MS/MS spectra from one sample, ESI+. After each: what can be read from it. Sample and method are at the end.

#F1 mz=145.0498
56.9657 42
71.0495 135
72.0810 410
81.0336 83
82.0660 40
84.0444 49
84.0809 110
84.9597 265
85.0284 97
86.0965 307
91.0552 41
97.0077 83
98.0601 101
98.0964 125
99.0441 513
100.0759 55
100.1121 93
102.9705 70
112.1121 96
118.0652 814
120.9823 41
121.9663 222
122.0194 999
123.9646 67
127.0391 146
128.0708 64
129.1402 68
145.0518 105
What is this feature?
Losses from the precursor: H2O to 127.0391, CH2O2 to 99.0441, C2H2O3 to 71.0495. Small ions: 85.0284 C4H5O2+. Retention 1.2 min.

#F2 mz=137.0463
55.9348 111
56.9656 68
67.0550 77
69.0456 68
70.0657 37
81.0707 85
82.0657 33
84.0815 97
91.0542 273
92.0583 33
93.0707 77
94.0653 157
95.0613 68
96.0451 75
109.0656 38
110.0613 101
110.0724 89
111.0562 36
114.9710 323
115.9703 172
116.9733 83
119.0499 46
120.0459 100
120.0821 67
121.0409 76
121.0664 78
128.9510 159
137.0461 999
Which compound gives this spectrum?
Best ion formula, uncertain: C5H5N4O+. A better scan would help confirm this. Some main peaks are unassigned, so the spectrum may be mixed. Retention 1.2 min.

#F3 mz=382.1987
70.0654 391 C4H8N+
72.0810 210 C4H10N+
74.0609 131 C3H8NO+
84.0452 60 C4H6NO+
84.0813 80 C5H10N+
86.0966 181 C5H12N+
101.0720 159 C4H9N2O+
110.0712 203 C5H8N3+
120.0809 463 C8H10N+
121.0854 49
126.0564 52
128.1083 38
129.1036 52
130.0515 42
136.0778 291
156.0779 50
173.0947 121 C10H11N3+•
173.1287 999 C8H17N2O2+
174.1342 39
182.0834 58
201.1266 209 C14H17O+ loss of C4H11N3O5
213.1257 48
217.0830 37
235.1107 55 C17H15O+ loss of CH13N3O5
251.1399 111 C13H19N2O3+ loss of C5H9NO3
263.1047 83
293.1530 43
338.1744 39
Annotation?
Tentatively Leu-Tyr-Ser, CC(C)CC(N)C(=O)NC(Cc1ccc(O)cc1)C(=O)NC(CO)C(=O)O or a related isomer (C18H27N3O6, [M+H]+). A better scan would help confirm this. (p = 0.51). Retention 1.2 min.

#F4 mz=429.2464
70.0654 999 C4H8N+
72.0776 56
72.0809 273 C4H10N+
84.0450 60 C4H6NO+
84.0814 73 C5H10N+
86.0973 462 C5H12N+
101.0719 52 C4H9N2O+
102.0559 126 C4H8NO2+
112.0882 144
116.0714 51 C5H10NO2+
127.0875 123 C6H11N2O+
171.1148 133
183.1162 50 C14H15+
183.1517 63
187.1103 57
197.0954 362 C14H13O+
207.0788 43
211.1103 61
212.1053 57
215.1413 70
217.1206 72 C10H13N6+
225.0875 318
243.0986 58 C10H15N2O5+ loss of C8H18N4O
316.1606 302 C12H22N5O5+ loss of C6H11NO
338.1739 60
356.1857 71
412.2235 68
429.2456 958 C18H33N6O6+ precursor
What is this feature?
Best ion formula, uncertain: C18H33N6O6+. A better scan would help confirm this. (p = 0.67). Retention 1.2 min.

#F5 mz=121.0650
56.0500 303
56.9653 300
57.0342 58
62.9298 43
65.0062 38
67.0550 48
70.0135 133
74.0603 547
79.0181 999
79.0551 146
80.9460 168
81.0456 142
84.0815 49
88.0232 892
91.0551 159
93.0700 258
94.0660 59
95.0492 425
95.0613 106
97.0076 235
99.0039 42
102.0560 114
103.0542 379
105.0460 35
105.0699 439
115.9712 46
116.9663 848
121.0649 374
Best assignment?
Ion formula C8H9O+; adduct and structure open. Retention 1.2 min.

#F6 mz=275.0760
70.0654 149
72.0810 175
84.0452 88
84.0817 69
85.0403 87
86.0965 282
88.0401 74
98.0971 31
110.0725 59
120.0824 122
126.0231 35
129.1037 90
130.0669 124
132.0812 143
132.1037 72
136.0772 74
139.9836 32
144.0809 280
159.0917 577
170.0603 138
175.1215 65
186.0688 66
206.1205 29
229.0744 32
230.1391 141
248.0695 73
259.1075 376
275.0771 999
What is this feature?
Small ions: 88.0401 C3H6NO2+, 85.0403 C3H5N2O+, 84.0817 C5H10N+, 84.0452 C4H6NO+, 72.0810 C4H10N+, 70.0654 C4H8N+. Possible markers: 84.0452 (glutamate or glutamine fragment), 70.0654 (proline immonium). Retention 1.3 min.

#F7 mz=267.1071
56.0503 54 C3H6N+
60.0452 60 C2H6NO+
70.0654 353 C4H8N+ loss of C7H7N3O4
72.0810 590 C4H10N+ loss of C7H5N3O4
74.0602 272 C3H8NO+ loss of C8H7N3O3
84.0451 58 C4H6NO+ loss of C7H9N3O3
84.0809 239 C5H10N+ loss of C6H5N3O4
86.0965 324 C5H12N+ loss of C6H3N3O4
91.0550 158 C7H7+ loss of C4H8N4O4
110.0714 257 C5H8N3+ loss of C6H7NO4
113.9638 713
118.0651 370 C8H8N+ loss of C3H7N3O4
119.0694 55
120.0809 622 C8H10N+ loss of C3H5N3O4
126.0222 218
129.1033 120
131.9744 393
136.0776 250
137.0600 284 C8H9O2+ loss of C3H6N4O2
152.0582 56
164.0705 999 C9H10NO2+ loss of C2H5N3O2
165.0766 181
166.0883 128
175.1219 116
179.0723 121
240.1539 55
250.1433 450
251.1494 68
Best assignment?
Best ion formula, uncertain: C11H15N4O4+. This spectrum alone may not be enough to confirm it. (p = 0.55). Retention 1.3 min.
Structure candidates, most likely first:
O=C1CCC(C(=O)NC(Cc2cnc[nH]2)C(=O)O)N1 as [M+H]+, p=9%
gamma-Glu-His, NC(CCC(=O)NC(Cc1cnc[nH]1)C(=O)O)C(=O)O as [M+H-H2O]+, p=4%
something else, p=87%

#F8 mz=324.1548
60.0452 42 C2H6NO+
69.0455 82 C3H5N2+
70.0654 273 C4H8N+
72.0811 220 C4H10N+
74.0602 391 C3H8NO+
84.0453 117 C4H6NO+
84.0813 65 C5H10N+
85.0293 115 C4H5O2+
85.0397 251 C3H5N2O+
86.0601 307 C4H8NO+
86.0964 250 C5H12N+
88.0403 44 C3H6NO2+
96.0456 94 C5H6NO+
110.0725 127
113.0723 289
116.0715 45 C5H10NO2+
120.0809 999 C8H10N+
121.0860 97
129.1034 68 C6H13N2O+ loss of C9H9NO4
131.0818 685 C5H11N2O2+ loss of C10H11NO3
141.0677 79
156.0783 48
159.0764 418 C6H11N2O3+ loss of C9H11NO2
166.0863 791 C9H12NO2+ loss of C6H10N2O3
167.0922 108
213.1268 88
225.1266 106 C14H15N3+•
306.1483 117
What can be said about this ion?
Tentatively Gly-Thr-Phe, CC(O)C(NC(=O)CN)C(=O)NC(Cc1ccccc1)C(=O)O or a related isomer (C15H21N3O5, [M+H]+). Likely class: Carboxylic acids and derivatives. (p = 0.62). Retention 1.3 min.
Structure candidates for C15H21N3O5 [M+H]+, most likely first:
Gly-Thr-Phe, CC(O)C(NC(=O)CN)C(=O)NC(Cc1ccccc1)C(=O)O, p=62%
Thr-Gly-Phe, CC(O)C(N)C(=O)NCC(=O)NC(Cc1ccccc1)C(=O)O, p=5%
something else, p=33%

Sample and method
Sample origin: Mus musculus
MS platform: Q-Exactive
Study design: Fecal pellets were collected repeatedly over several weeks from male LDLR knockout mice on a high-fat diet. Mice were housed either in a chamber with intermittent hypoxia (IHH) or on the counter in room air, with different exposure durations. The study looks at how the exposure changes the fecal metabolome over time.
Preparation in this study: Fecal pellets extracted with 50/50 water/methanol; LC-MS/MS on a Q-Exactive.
This injection: treatment: intermittent hypoxia (IHH); time: collection 13; genotype: LDLR knockout; setting: In chamber; dose: 8 weeks; medium: high-fat diet; latitude and longitude as deposited: 32.84 N, 117.26 W; material: feces; cage: 1; extract: 50/50 water/methanol
Project: Mouse Fecal Metabolites
MassIVE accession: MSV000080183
